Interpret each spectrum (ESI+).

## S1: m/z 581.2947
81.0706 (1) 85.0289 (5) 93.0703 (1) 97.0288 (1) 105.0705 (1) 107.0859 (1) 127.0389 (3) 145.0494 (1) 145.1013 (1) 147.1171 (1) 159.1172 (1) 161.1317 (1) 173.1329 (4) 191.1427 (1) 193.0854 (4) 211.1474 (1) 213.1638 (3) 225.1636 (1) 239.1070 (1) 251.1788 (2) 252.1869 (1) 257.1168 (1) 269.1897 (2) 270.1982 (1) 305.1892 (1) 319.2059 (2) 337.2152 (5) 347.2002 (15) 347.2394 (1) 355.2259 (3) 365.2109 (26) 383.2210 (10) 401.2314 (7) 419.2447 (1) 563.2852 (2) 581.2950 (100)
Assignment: C30H45O11+; most likely C30H44O11 as [M+H]+. No structure assigned. Elutes at 4.0 min.

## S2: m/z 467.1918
85.0289 (14) [C4H5O2+] 97.0291 (4) 123.0441 (17) [C7H7O2+] 127.0394 (5) [C6H7O3+] 145.0491 (5) [C6H9O4+] 149.0232 (18) [C8H5O3+] 151.0393 (3) 153.0181 (60) [C7H5O4+] 167.0339 (6) [C8H7O4+] 179.0337 (5) [C9H7O4+] 195.0287 (31) [C9H7O5+] 205.0860 (8) [C12H13O3+] 231.0649 (20) [C13H11O4+] 247.0973 (4) [C14H15O4+] 249.0755 (76) [C13H13O5+] 259.0598 (100) [C14H11O5+] 287.0545 (43) 287.1259 (11) 301.0713 (2) 303.0504 (4) 304.0545 (5) 305.0652 (91) [C15H13O7+] 305.1378 (29) [C17H21O5+] 317.0661 (2) 347.0771 (2) 467.1896 (8) [C23H31O10+ precursor]
Assignment: Ion formula probably C23H31O10+. A better scan would help confirm this. Estimated probability 0.79. Elutes at 4.1 min.

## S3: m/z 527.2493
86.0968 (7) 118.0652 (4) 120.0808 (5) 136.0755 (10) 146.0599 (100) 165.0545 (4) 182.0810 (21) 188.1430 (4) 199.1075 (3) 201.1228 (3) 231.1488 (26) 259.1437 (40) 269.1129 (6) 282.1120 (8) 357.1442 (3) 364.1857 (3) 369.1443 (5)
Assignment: By mass alone: 136.0755 C8H10NO+, 120.0808 C8H10N+, 86.0968 C5H12N+. Formula candidates: C27H35N4O7+ (100% of fragment height). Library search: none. Elutes at 4.1 min.

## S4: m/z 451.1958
85.0289 (8) [C4H5O2+] 127.0391 (3) 145.0493 (3) 233.0805 (100) [C13H13O4+] 251.0903 (4) 261.1477 (6) [C16H21O3+] 289.1429 (86) [C17H21O4+] 451.1966 (15) [C23H31O9+ precursor]
Assignment: Ion formula probably C23H31O9+. Estimated probability 0.89. Elutes at 4.2 min.

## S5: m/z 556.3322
61.0292 (2) 69.0340 (3) 73.0289 (2) 81.0704 (6) [C6H9+] 83.0859 (4) 85.0288 (80) [C4H5O2+] 91.0393 (5) [C3H7O3+] 95.0858 (12) [C7H11+] 97.0287 (18) [C5H5O2+] 97.1013 (7) [C7H13+] 109.0287 (7) [C6H5O2+] 109.1014 (23) [C8H13+] 115.1117 (3) 123.1169 (33) [C9H15+] 127.0389 (40) [C6H7O3+] 137.1325 (17) [C10H17+] 145.0493 (100) [C6H9O4+] 163.0597 (42) [C6H11O5+] 179.1791 (60) [C13H23+] 197.1897 (53) [C13H25O+] 325.1133 (3) 359.2422 (4)
Assignment: [M+NH4]+ of C25H46O12; a weak lead is CC(CCC1C(C)CC(OC2OC(CO)C(O)C(O)C2O)CC1(C)C)OC1OC(CO)C(O)C(O)C1O or something close to it. Estimated probability 0.51. Elutes at 4.2 min.

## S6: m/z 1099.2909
119.0493 (4) [C8H7O+] 147.0438 (100) [C9H7O2+] 165.0545 (7) [C9H9O3+] 181.0492 (29) [C9H9O4+] 287.0544 (55) [C15H11O6+] 291.0857 (8) [C15H15O6+] 309.0961 (6) [C15H17O7+] 343.1019 (4) [C15H19O9+] 449.1068 (9) [C21H21O11+]
Assignment: Ion formula probably C51H55O27+. Class: Flavonoids. Estimated probability 0.79. Elutes at 4.3 min.

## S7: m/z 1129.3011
107.1361 (2) 136.1071 (2) 145.0285 (8) [C9H5O2+] 177.0543 (100) [C10H9O3+] 181.0489 (24) [C9H9O4+] 287.0220 (3) 287.0544 (54) [C15H11O6+] 287.0872 (3) 321.0957 (7) 321.9505 (2) 339.1068 (5) [C16H19O8+] 343.1006 (3) 449.1045 (8) 504.8691 (2) 573.4393 (2) 681.2192 (2) 1022.5916 (2) 1082.3645 (2)
Assignment: [2M+H]+ of C26H28O14; a weak lead is O=c1cc(-c2ccc(O)cc2)oc2c(C3OC(CO)C(O)C(O)C3OC3OC(CO)C(O)C3O)c(O)cc(O)c12 or something close to it. Another ion of the same compound would help confirm this. Estimated probability 0.51. Elutes at 4.4 min.

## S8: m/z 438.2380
72.0814 (2) 147.0438 (30) [C9H7O2+ coumaroyl acylium] 204.1016 (74) [C12H14NO2+] 218.1171 (12) [C13H16NO2+] 221.1275 (2) 274.1905 (3) [C16H24N3O+] 275.1746 (7) [C16H23N2O2+] 292.2014 (47) [C16H26N3O2+] 420.2264 (3) 421.2112 (34) [C25H29N2O4+] 438.2379 (100) [C25H32N3O4+ precursor]
Assignment: [M+H]+ of C25H31N3O4, probably Dicoumaroyl Spermidine, O=C(C=Cc1ccc(O)cc1)NCCCCNCCCNC(=O)C=Cc1ccc(O)cc1. Estimated probability 0.75. Elutes at 4.4 min.
Structure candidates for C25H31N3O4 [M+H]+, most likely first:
Dicoumaroyl Spermidine, O=C(C=Cc1ccc(O)cc1)NCCCCNCCCNC(=O)C=Cc1ccc(O)cc1 (0.75)
O=C1CC(c2ccc(O)cc2)NCCCN(C(=O)C=Cc2ccc(O)cc2)CCCCN1 (0.07)
something else (0.18)

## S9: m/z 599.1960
107.0493 (100) [C7H7O+ hydroxybenzyl] 217.0490 (15) [C12H9O4+] 235.0598 (17) [C12H11O5+] 247.0595 (11) [C13H11O5+] 259.0598 (21) [C14H11O5+] 277.0701 (15) [C14H13O6+] 289.0706 (9) [C15H13O6+] 299.0905 (13) [C17H15O5+] 301.0701 (29) [C16H13O6+] 311.0898 (13) 317.1009 (10) 325.0703 (9) [C18H13O6+] 329.1015 (28) [C18H17O6+] 341.1017 (33) [C19H17O6+] 343.0807 (11) [C18H15O7+] 353.1015 (51) 365.1013 (36) 377.1010 (14) 383.1119 (51) 389.1004 (10) 395.1118 (70) 407.1118 (49) 413.1229 (24) 419.1114 (51) [C24H19O7+] 425.1225 (22) 431.1330 (54) [C22H23O9+] 443.1328 (17) 449.1220 (35) [C25H21O8+] 461.1239 (30) 467.1327 (15) [C25H23O9+] 479.1326 (25) [C26H23O9+] 485.1435 (11) [C25H25O10+] 491.1326 (14) 497.1435 (28) [C26H25O10+] 509.1434 (12) [C27H25O10+] 527.1536 (11) [C27H27O11+]
Assignment: [M+H]+ of C27H34O15, probably Phloretin + C-Hex, C-Hex, O=C(CCc1ccc(O)cc1)c1c(O)c(C2OC(CO)C(O)C(O)C2O)c(O)c(C2OC(CO)C(O)C(O)C2O)c1O. Class: Linear 1,3-diarylpropanoids. Estimated probability 0.75. Elutes at 4.4 min.
Structure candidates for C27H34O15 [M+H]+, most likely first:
Phloretin + C-Hex, C-Hex, O=C(CCc1ccc(O)cc1)c1c(O)c(C2OC(CO)C(O)C(O)C2O)c(O)c(C2OC(CO)C(O)C(O)C2O)c1O (0.75)
O=C(CCc1cc(C2OC(CO)C(O)C(O)C2O)c(O)c(C2OC(CO)C(O)C(O)C2O)c1)c1c(O)cc(O)cc1O (0.04)
something else (0.21)

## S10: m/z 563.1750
107.0493 (76) [C7H7O+] 205.0489 (7) [C11H9O4+] 247.0598 (10) [C13H11O5+] 259.0591 (19) 271.0603 (7) [C15H11O5+] 289.0706 (6) [C15H13O6+] 299.0904 (11) 301.0704 (34) [C16H13O6+] 311.0903 (8) 313.0698 (9) [C17H13O6+] 325.0706 (9) [C18H13O6+] 341.1006 (9) 343.0807 (20) [C18H15O7+] 353.1013 (76) [C20H17O6+] 361.0910 (9) [C18H17O8+] 365.1016 (38) [C21H17O6+] 377.1009 (16) 383.1122 (14) [C21H19O7+] 389.1007 (9) 395.1122 (29) [C22H19O7+] 407.1119 (100) 413.1226 (18) [C22H21O8+] 419.1113 (84) [C24H19O7+] 425.1211 (7) 431.1331 (86) [C22H23O9+] 449.1220 (59) [C25H21O8+] 461.1229 (23) [C26H21O8+] 467.1328 (38) [C25H23O9+] 473.1229 (9) [C27H21O8+] 479.1322 (31) [C26H23O9+] 485.1434 (43) [C25H25O10+] 491.1339 (14) [C27H23O9+] 497.1430 (35) [C26H25O10+] 509.1455 (17) [C27H25O10+] 527.1515 (18) 545.1647 (11) [C27H29O12+]
Assignment: Ion formula C27H31O13+; adduct and structure open. Estimated probability 0.98. Elutes at 4.4 min.

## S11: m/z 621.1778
73.0418 (1) 381.0916 (2) 459.1265 (2) [C21H24NaO10+] 465.1135 (2) 483.1258 (11) [C23H24NaO10+] 495.1248 (3) 501.1356 (19) [C23H26NaO11+] 513.1372 (13) [C24H26NaO11+] 531.1459 (10) [C24H28NaO12+] 549.1336 (3) 554.1017 (2) 567.1472 (8) 585.1566 (22) 603.1676 (54) [C27H32NaO14+] 621.1780 (100) [C27H34NaO15+ precursor]
Assignment: Tentatively Phloretin + C-Hex, C-Hex, O=C(CCc1ccc(O)cc1)c1c(O)c(C2OC(CO)C(O)C(O)C2O)c(O)c(C2OC(CO)C(O)C(O)C2O)c1O (C27H34O15, [M+Na]+). Estimated probability 0.51. Elutes at 4.4 min.
Structure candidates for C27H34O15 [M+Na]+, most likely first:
Phloretin + C-Hex, C-Hex, O=C(CCc1ccc(O)cc1)c1c(O)c(C2OC(CO)C(O)C(O)C2O)c(O)c(C2OC(CO)C(O)C(O)C2O)c1O (0.51)
O=C(CCc1cc(C2OC(CO)C(O)C(O)C2O)c(O)c(C2OC(CO)C(O)C(O)C2O)c1)c1c(O)cc(O)cc1O (0.08)
O=C(CCc1ccc(O)c(C2OC(CO)C(O)C(O)C2O)c1C1OC(CO)C(O)C(O)C1O)c1c(O)cc(O)cc1O (0.06)
O=C(CCc1cccc(O)c1)c1c(O)c(C2OC(CO)C(O)C(O)C2O)c(O)c(C2OC(CO)C(O)C(O)C2O)c1O (in silico) (0.05)
something else (0.30)

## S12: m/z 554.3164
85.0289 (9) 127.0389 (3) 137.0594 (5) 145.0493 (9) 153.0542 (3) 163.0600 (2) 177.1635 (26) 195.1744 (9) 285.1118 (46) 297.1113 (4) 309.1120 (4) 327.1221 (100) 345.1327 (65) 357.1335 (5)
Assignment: Ion formula C25H48NO12+; adduct and structure open. A better scan would help confirm this. Some main peaks are unassigned, so the spectrum may be mixed. Elutes at 4.4 min.

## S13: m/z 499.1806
235.0960 (6) [C13H15O4+] 247.0950 (6) 259.0608 (7) [C14H11O5+] 259.0953 (6) 261.0757 (10) [C14H13O5+] 277.1071 (8) [C15H17O5+] 279.0854 (7) [C14H15O6+] 289.1064 (59) [C16H17O5+] 301.0725 (7) 301.1061 (46) [C17H17O5+] 313.1049 (17) 315.1210 (7) 319.1168 (8) [C17H19O6+] 325.1062 (12) 329.1009 (5) 331.1186 (30) [C18H19O6+] 343.1173 (100) 349.1284 (19) [C18H21O7+] 355.1151 (64) 361.1269 (15) 365.1238 (6) [C18H21O8+] 367.1423 (74) 369.2376 (4) 373.1274 (10) [C20H21O7+] 385.1272 (61) [C21H21O7+] 397.1251 (19) 403.1369 (52) 409.1313 (9) 415.1382 (32) [C22H23O8+] 421.1482 (49) [C21H25O9+] 427.1371 (15) 433.1490 (41) [C22H25O9+] 445.1474 (25) 463.1588 (29) [C23H27O10+] 481.1692 (21) [C23H29O11+] 499.1800 (10) [C23H31O12+ precursor]
Assignment: Ion formula C23H31O12+; adduct and structure open. Estimated probability 0.98. Elutes at 4.6 min.

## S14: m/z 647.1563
145.0285 (3) [C9H5O2+] 147.0439 (12) [C9H7O2+] 177.0542 (41) [C10H9O3+] 205.7698 (2) 305.1915 (2) 321.0956 (4) 331.0993 (18) [C12H20NaO9+] 339.1892 (2) 434.4252 (3) 533.8833 (3) 647.1571 (100) [C28H32NaO16+ precursor]
Assignment: [M+Na]+ of C28H32O16; a weak lead is COc1c(-c2ccc(O)c(O)c2)oc2cc(OC3OC(COC4OC(C)C(O)C(O)C4O)C(O)C(O)C3O)cc(O)c2c1=O or something close to it. Estimated probability 0.51. Elutes at 4.6 min.

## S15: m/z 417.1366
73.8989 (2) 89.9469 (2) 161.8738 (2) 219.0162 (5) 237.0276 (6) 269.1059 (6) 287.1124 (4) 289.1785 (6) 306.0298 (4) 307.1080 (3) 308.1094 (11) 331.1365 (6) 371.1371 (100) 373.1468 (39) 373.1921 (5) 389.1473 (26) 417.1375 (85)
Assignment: Ion formula C16H26NaO11+; adduct and structure open. A better scan would help confirm this. Elutes at 4.7 min.

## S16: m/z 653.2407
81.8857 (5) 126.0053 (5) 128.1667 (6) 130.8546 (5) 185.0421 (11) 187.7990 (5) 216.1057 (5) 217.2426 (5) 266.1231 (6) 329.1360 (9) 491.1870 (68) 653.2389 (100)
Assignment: Ion formula probably C29H42NaO15+. Elutes at 4.7 min.

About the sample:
Sample origin: Adromischus cristatus
Mass spectrometer: Orbitrap Fusion
Setting: botanical garden, adult live plants
Material: flower
Project: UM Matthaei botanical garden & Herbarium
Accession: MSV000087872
